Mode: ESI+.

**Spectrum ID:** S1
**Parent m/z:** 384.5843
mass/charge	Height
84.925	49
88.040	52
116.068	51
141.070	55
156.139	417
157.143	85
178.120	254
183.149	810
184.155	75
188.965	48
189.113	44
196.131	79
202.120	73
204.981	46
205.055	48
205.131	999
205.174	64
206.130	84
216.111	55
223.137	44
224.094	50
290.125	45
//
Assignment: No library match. Formula: undetermined. Low-mass fragments fit 141.070 C11H9+, 88.040 C3H6NO2+. tR 3.9 min.

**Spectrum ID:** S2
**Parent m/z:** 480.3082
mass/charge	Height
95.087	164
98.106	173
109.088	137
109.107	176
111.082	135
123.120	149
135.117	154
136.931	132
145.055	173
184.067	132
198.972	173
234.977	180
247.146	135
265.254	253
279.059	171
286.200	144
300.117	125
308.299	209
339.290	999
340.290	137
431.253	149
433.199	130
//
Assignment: Tentative composition C23H47NO7P+. tR 6.7 min.

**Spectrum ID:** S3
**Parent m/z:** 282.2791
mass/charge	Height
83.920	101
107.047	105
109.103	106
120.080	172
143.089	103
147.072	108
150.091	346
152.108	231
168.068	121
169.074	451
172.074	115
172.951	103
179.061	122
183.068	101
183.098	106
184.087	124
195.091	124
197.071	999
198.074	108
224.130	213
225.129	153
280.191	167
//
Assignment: Tentative composition C18H36NO+. Some main peaks are unassigned, so the spectrum may be mixed. tR 6.8 min.

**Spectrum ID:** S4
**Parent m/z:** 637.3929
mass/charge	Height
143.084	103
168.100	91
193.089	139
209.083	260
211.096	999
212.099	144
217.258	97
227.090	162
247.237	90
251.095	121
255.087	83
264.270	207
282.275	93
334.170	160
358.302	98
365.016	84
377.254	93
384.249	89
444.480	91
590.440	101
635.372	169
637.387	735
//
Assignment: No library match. Formula: undetermined. tR 9.3 min.

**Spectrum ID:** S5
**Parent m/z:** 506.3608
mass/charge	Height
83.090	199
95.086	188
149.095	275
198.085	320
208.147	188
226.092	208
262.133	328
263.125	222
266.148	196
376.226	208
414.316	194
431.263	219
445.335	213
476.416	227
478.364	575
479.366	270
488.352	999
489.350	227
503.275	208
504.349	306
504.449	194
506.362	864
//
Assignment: Tentative composition C26H53NO6P+. tR 10.0 min.

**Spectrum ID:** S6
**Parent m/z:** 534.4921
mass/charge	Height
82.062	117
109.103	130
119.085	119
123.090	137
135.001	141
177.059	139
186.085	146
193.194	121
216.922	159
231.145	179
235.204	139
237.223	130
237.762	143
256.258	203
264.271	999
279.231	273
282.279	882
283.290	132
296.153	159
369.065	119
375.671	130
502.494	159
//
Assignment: Tentative composition C34H64NO3+. A better scan would help confirm this. Some main peaks are unassigned, so the spectrum may be mixed. tR 12.4 min.

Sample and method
Study organism: Homo sapiens
Acquired on: maXis
Preparation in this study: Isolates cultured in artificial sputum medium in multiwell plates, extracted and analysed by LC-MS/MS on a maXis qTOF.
Material: culture
Medium: artificial sputum medium
Data set: CF Strains ASM Media
